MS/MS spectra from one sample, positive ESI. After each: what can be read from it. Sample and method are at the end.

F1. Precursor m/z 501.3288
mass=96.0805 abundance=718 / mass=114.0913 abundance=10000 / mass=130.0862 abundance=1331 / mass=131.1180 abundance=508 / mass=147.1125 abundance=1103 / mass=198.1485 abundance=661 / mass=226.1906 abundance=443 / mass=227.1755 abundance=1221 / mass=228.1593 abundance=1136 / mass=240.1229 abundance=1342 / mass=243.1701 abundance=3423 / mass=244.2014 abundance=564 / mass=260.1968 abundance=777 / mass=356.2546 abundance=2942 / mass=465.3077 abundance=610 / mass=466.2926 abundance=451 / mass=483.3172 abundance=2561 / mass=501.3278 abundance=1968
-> C24H45N4O7+; most likely C24H44N4O7 as [M+H]+. No structure assigned. RT = 2.6 min.
Peak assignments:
501.3278 precursor
483.3172 C24H43N4O6+ (H2O lost)
466.2926 C24H40N3O6+ (H2O + NH3 lost)
465.3077 C24H41N4O5+ (2 H2O lost)
356.2546 C18H34N3O4+ (C6H11NO3 lost)
260.1968 C12H26N3O3+
244.2014 C12H26N3O2+
243.1701 C12H23N2O3+
240.1229 C12H18NO4+
228.1593 C12H22NO3+
227.1755 C12H23N2O2+
226.1906 C12H24N3O+
198.1485 C11H20NO2+
147.1125 C6H15N2O2+
131.1180 C6H15N2O+
130.0862 C6H12NO2+
114.0913 C6H12NO+
96.0805 C6H10N+

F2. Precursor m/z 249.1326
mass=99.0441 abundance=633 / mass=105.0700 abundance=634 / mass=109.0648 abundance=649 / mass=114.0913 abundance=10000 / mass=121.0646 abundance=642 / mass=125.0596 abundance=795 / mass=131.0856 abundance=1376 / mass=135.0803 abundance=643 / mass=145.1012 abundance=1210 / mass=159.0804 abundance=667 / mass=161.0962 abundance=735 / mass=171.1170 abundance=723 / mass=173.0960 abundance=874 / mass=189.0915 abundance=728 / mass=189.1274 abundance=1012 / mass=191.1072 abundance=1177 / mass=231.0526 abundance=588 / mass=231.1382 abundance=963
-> Tentative composition C11H21O6+. This scan alone may not settle the call. Much of the strong signal is not assigned to this ion. RT = 2.6 min

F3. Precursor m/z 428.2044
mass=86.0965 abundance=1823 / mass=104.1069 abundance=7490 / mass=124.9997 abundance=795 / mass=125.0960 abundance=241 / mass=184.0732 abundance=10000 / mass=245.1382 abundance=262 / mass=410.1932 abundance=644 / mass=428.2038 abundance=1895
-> Probably LPC 9:1;O2, C17H34NO9P, as [M+H]+. RT = 2.6 min.
Peak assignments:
428.2038 precursor
410.1932 C17H33NO8P+ (H2O lost)
184.0732 C5H15NO4P+
124.9997 C2H6O4P+
104.1069 C5H14NO+
86.0965 C5H12N+

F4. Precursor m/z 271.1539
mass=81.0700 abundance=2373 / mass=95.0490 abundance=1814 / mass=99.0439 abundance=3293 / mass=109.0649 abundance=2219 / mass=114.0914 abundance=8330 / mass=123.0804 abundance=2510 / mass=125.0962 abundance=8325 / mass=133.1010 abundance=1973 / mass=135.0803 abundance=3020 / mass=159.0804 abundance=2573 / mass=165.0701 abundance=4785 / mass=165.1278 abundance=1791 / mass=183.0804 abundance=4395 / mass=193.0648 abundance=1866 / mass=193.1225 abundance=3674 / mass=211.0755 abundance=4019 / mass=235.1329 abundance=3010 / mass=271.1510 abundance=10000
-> Precursor loses 2 H2O to 235.1329. Small ions: 165.1278 C11H17O+, 135.0803 C9H11O+, 133.1010 C10H13+, 123.0804 C8H11O+, 114.0914 C6H12NO+, 109.0649 C7H9O+, 99.0439 C5H7O2+, 95.0490 C6H7O+, 81.0700 C6H9+. RT = 2.7 min

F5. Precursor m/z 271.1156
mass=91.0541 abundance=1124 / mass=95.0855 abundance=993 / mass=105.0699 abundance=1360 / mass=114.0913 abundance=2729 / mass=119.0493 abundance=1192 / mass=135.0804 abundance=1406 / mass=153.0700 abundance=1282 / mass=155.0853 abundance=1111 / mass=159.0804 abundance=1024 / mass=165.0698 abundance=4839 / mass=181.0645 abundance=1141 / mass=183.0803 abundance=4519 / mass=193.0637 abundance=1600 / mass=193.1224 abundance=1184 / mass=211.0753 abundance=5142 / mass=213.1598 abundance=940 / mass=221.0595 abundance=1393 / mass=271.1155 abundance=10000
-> Tentative composition C11H20NaO6+. Another ion of the same compound would help confirm this. Much of the strong signal is not assigned to this ion. RT = 2.6 min

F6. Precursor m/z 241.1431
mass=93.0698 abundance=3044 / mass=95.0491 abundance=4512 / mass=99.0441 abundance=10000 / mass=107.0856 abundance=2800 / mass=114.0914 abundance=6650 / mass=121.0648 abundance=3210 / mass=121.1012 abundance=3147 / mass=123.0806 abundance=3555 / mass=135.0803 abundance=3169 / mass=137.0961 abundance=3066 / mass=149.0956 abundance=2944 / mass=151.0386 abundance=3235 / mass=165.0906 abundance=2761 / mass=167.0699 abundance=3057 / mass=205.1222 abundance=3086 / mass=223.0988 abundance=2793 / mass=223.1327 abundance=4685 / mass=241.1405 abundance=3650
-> C13H21O4+; most likely C13H20O4 as [M+H]+. No structure assigned. RT = 2.6 min.
Peak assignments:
241.1405 precursor
223.1327 C13H19O3+ (H2O lost)
205.1222 C13H17O2+ (2 H2O lost)
167.0699 C9H11O3+ (C4H10O lost)
165.0906 C10H13O2+ (C3H8O2 lost)
149.0956 C10H13O+ (C3H8O3 lost)
137.0961 C9H13O+ (C4H8O3 lost)
135.0803 C9H11O+ (C4H10O3 lost)
123.0806 C8H11O+ (C5H10O3 lost)
121.1012 C9H13+ (C4H8O4 lost)
121.0648 C8H9O+ (C5H12O3 lost)
107.0856 C8H11+ (C5H10O4 lost)
99.0441 C5H7O2+ (C8H14O2 lost)
95.0491 C6H7O+ (C7H14O3 lost)
93.0698 C7H9+ (C6H12O4 lost)

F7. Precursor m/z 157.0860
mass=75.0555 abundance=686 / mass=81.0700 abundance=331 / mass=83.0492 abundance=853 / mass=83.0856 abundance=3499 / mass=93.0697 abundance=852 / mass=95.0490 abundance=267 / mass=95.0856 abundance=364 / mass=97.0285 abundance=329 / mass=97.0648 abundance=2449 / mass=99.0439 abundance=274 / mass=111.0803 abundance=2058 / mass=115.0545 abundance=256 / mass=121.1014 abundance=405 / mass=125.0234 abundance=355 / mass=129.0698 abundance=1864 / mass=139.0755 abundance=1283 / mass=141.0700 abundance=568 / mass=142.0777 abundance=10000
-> Composition C8H13O3+; not identified further. Possibly formed in the source. RT = 2.6 min

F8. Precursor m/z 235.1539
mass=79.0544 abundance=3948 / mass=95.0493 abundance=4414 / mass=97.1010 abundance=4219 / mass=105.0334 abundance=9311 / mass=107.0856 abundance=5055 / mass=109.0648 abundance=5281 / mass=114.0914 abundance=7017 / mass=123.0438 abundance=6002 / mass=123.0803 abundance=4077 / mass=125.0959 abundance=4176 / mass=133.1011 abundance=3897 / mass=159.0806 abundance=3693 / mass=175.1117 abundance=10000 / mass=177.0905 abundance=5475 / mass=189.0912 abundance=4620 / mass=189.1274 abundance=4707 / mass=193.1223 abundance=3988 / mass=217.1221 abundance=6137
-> Composition C11H23O5+; not identified further. RT = 2.7 min.
Peak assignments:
133.1011 C10H13+ (CH10O5 lost)
123.0803 C8H11O+ (C3H12O4 lost)
123.0438 C7H7O2+ (C4H16O3 lost)
109.0648 C7H9O+ (C4H14O4 lost)
107.0856 C8H11+ (C3H12O5 lost)
105.0334 C7H5O+ (C4H18O4 lost)
97.1010 C7H13+ (C4H10O5 lost)
95.0493 C6H7O+ (C5H16O4 lost)
79.0544 C6H7+ (C5H16O5 lost)

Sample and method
Study organism: Homo sapiens
Instrument: Q Exactive
Study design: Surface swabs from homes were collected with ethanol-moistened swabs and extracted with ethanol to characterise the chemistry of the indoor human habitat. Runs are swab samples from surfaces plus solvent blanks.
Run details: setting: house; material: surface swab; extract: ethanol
Dataset: Homechem LCMS data
Keywords: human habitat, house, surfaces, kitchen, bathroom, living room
